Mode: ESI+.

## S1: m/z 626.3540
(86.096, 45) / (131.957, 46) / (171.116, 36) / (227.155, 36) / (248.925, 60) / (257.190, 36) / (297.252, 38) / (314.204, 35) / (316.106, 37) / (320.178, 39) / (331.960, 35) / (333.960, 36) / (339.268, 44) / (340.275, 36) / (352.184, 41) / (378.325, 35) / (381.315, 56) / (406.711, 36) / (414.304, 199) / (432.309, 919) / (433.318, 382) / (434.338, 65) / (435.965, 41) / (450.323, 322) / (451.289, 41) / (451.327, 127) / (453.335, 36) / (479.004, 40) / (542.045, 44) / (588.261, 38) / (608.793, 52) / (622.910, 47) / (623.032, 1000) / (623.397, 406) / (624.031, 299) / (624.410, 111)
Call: C32H52NO11+; most likely C32H51NO11 as [M+H]+. No structure assigned. Likely class: Steroids and steroid derivatives. RT 3.5 min.
Possible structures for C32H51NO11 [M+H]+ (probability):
0.24 Glycochenodeoxycholic acid 3-glucuronide, CC(CCC(=O)NCC(=O)O)C1CCC2C3C(O)CC4CC(OC5OC(C(=O)O)C(O)C(O)C5O)CCC4(C)C3CCC12C
0.05 CC(CCC(=O)NCC(=O)O)C1CCC2C3CCC4CC(OC5OC(C(=O)O)C(O)C(O)C5O)CCC4(C)C3CC(O)C12C (in silico)
0.71 not listed
Assigned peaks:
86.096 = C5H12N+
339.268 = C24H35O+
381.315 = C27H41O+
414.304 = C26H40NO3+
432.309 = C26H42NO4+
433.318 = C23H45O7+
450.323 = C26H44NO5+

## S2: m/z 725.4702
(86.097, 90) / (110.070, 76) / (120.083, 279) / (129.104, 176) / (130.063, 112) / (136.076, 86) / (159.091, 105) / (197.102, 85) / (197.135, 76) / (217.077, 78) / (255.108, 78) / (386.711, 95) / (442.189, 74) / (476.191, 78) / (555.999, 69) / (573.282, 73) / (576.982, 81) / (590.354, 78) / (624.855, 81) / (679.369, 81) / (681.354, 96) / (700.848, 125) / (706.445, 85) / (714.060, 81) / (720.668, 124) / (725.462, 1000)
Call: By mass alone: 129.104 C6H13N2O+, 86.097 C5H12N+. Often a marker: 86.097 (leucine or isoleucine immonium); isomers are possible. No confident formula. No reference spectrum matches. RT 3.6 min.

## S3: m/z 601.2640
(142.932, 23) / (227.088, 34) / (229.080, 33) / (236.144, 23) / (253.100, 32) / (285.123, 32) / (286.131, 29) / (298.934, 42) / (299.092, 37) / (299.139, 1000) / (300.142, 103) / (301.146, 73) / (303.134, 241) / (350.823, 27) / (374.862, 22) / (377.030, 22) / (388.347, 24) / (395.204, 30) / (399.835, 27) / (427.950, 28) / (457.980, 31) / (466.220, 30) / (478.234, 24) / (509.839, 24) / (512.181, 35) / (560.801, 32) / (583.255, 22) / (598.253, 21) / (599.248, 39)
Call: C33H37N4O7+; most likely C33H36N4O7 as [M+H]+. No structure assigned. Likely class: Tetrapyrroles and derivatives. RT 3.6 min.
Assigned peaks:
303.134 = C16H19N2O4+

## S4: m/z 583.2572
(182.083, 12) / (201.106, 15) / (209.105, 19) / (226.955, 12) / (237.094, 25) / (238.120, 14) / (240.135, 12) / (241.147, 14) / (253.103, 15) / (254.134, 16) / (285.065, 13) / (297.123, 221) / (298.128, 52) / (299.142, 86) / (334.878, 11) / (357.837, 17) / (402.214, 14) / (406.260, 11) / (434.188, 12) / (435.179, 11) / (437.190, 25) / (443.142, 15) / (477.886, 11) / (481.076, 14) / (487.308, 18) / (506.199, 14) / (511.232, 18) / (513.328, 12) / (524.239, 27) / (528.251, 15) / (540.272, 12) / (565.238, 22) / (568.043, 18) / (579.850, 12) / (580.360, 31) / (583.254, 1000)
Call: Ion formula probably C33H35N4O6+. RT 3.7 min.
Possible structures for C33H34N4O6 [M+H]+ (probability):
0.11 C=CC1=C(C)C(=O)NC1=Cc1[nH]c(Cc2[nH]c3c(c2CCC(=O)O)C(C)C2=C(C=C)C(=O)NC2=C3)c(CCC(=O)O)c1C
0.89 not listed
Assigned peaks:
238.120 = C11H16N3O3+
240.135 = C11H18N3O3+
241.147 = C14H17N4+
253.103 = C20H13+
254.134 = C8H20N3O6+
297.123 = C17H17N2O3+
434.188 = C28H24N3O2+
506.199 = C32H28NO5+ loss of CH7N3O
511.232 = C30H31N4O4+ loss of C3H4O2
528.251 = C31H34N3O5+ loss of C2HNO
565.238 = C33H33N4O5+ loss of H2O
583.254 = precursor

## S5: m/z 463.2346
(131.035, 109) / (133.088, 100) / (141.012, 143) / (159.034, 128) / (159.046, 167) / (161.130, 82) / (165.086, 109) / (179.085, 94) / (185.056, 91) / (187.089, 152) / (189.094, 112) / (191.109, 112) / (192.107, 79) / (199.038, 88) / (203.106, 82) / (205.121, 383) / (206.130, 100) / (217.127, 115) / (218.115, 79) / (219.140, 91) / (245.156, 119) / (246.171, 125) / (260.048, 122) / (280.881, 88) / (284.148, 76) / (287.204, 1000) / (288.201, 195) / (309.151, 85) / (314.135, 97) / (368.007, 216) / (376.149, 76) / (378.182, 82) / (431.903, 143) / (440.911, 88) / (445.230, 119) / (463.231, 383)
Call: Ion formula probably C25H35O8+. A better scan would help confirm this. RT 3.8 min.

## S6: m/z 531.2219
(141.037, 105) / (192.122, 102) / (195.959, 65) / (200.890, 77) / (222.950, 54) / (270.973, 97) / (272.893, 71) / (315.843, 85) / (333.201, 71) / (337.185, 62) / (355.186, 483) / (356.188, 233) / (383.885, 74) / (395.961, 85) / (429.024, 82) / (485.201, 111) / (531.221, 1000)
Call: Ion formula C26H36NaO10+; adduct and structure open. A better scan would help confirm this. RT 3.8 min.

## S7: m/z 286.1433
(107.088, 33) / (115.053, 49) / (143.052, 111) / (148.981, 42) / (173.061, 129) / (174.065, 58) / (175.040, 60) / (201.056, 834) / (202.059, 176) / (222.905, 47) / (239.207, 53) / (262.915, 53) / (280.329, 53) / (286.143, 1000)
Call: Ion formula C17H20NO3+; adduct and structure open. Likely class: Benzodioxoles. A better scan would help confirm this. RT 3.9 min.
Assigned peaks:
115.053 = C9H7+
173.061 = C11H9O2+
175.040 = C10H7O3+
201.056 = C12H9O3+ loss of C5H11N
286.143 = precursor

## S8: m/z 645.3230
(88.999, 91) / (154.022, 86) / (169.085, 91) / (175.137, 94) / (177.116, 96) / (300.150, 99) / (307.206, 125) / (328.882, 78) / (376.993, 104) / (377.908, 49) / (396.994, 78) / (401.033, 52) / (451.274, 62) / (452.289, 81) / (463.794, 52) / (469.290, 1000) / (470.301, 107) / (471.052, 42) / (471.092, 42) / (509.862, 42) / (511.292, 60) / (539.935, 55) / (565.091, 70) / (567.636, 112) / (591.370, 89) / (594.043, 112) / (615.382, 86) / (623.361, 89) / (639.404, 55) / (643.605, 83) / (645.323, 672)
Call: Ion formula probably C33H50NaO11+. A better scan would help confirm this. RT 3.9 min.
Assigned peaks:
88.999 = C4H2NaO+
451.274 = C25H39O7+
469.290 = C27H42NaO5+
645.323 = precursor

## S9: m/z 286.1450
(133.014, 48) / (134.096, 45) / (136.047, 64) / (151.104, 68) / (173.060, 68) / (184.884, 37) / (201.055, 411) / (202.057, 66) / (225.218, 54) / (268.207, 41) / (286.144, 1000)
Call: Likely Piperine, O=C(C=CC=Cc1ccc2c(c1)OCO2)N1CCCCC1 (C17H19NO3, [M+H]+). Likely class: Benzodioxoles. RT 3.9 min.
Possible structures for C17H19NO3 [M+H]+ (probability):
0.79 Piperine, O=C(C=CC=Cc1ccc2c(c1)OCO2)N1CCCCC1
0.21 not listed
Assigned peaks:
134.096 = C9H12N+
173.060 = C11H9O2+ (*C=CC=Cc1ccc2c(c1)OCO2)
201.055 = C12H9O3+ (*C(=O)C=CC=Cc1ccc2c(c1)OCO2)
286.144 = precursor

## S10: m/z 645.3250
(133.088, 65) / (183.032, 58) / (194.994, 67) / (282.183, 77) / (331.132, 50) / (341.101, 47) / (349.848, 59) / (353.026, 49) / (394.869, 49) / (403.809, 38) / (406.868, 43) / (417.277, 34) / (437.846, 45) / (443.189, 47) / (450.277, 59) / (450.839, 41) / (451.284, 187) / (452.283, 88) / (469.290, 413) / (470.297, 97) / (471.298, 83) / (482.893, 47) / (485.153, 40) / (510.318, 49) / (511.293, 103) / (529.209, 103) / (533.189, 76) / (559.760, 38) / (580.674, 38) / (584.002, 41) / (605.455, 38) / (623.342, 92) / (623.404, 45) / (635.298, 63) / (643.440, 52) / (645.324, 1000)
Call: Ion formula probably C33H50NaO11+. RT 4.0 min.
Assigned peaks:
417.277 = C27H38NaO2+
469.290 = C27H42NaO5+
529.209 = C26H34NaO10+
645.324 = precursor

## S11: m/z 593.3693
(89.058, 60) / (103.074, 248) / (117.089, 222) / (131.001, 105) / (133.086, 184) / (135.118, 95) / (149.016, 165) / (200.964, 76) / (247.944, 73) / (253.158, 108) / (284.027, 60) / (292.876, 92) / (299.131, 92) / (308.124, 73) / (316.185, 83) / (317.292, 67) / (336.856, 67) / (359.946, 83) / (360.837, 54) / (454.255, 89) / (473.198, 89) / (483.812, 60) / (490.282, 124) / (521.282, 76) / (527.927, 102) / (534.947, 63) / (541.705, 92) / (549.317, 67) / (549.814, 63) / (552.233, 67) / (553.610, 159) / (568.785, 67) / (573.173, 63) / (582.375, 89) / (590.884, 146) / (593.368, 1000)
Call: By mass alone: 135.118 C10H15+, 89.058 C4H9O2+. Often a marker: 89.058 (polyethylene glycol unit); isomers are possible. No confident formula. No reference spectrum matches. RT 4.0 min.

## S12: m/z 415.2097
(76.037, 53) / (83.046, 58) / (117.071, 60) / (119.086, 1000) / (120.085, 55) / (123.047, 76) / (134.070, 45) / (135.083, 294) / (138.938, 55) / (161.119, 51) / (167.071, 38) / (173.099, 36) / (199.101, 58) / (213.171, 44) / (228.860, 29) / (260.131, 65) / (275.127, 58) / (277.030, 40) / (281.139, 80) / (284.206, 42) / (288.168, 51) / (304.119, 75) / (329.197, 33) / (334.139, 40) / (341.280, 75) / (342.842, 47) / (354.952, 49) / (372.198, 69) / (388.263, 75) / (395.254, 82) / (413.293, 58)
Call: C24H31O6+; most likely C24H30O6 as [M+H]+. No structure assigned. A better scan would help confirm this. RT 4.0 min.
Assigned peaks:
117.071 = C9H9+
119.086 = C9H11+
161.119 = C8H17O3+
275.127 = C16H19O4+
281.139 = C15H21O5+

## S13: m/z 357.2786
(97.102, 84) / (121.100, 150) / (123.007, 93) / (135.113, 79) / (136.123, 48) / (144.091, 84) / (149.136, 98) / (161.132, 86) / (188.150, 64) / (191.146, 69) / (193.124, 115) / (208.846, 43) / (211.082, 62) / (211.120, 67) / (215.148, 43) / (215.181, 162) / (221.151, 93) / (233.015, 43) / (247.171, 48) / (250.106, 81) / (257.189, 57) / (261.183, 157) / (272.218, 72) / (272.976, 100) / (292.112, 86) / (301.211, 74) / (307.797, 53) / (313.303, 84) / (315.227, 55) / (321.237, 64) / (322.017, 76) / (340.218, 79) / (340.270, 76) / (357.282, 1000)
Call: Ion formula C24H37O2+; adduct and structure open. A better scan would help confirm this. RT 4.1 min.

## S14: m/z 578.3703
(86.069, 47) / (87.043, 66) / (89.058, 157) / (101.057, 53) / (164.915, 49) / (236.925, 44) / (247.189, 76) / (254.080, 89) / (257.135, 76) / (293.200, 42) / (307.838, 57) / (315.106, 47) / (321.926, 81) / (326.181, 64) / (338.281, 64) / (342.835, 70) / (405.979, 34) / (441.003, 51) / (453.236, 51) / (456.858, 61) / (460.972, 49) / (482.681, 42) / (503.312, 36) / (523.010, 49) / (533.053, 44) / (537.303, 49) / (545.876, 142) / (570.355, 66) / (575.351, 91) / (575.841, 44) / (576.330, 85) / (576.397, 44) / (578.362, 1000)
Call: By mass alone: 89.058 C4H9O2+, 87.043 C4H7O2+. Often a marker: 89.058 (polyethylene glycol unit); isomers are possible. No confident formula. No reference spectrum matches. RT 4.3 min.

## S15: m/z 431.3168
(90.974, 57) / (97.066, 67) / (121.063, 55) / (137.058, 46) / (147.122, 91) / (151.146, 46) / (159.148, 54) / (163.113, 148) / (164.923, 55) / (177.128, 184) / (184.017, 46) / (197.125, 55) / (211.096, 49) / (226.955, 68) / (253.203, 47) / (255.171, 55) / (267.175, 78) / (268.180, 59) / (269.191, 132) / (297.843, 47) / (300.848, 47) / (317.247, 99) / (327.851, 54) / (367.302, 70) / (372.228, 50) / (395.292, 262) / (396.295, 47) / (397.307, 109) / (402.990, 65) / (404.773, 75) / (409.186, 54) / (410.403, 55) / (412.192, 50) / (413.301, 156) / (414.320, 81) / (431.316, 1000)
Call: Ion formula probably C27H43O4+. RT 4.4 min.

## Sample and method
Organism: Homo sapiens
Mass spectrometer: maXis
Preparation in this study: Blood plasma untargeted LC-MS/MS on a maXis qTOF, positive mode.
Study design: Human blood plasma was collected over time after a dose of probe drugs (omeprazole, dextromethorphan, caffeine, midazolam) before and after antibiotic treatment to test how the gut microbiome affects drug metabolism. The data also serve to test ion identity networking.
Clinical group: before antibiotics
Method: LC-MS/MS positive mode maXis
Material: blood plasma
Time: 005 min after dosing
Treatment: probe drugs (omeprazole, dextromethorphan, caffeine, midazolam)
Project: INN - Drug Metabolism Blood
Keywords: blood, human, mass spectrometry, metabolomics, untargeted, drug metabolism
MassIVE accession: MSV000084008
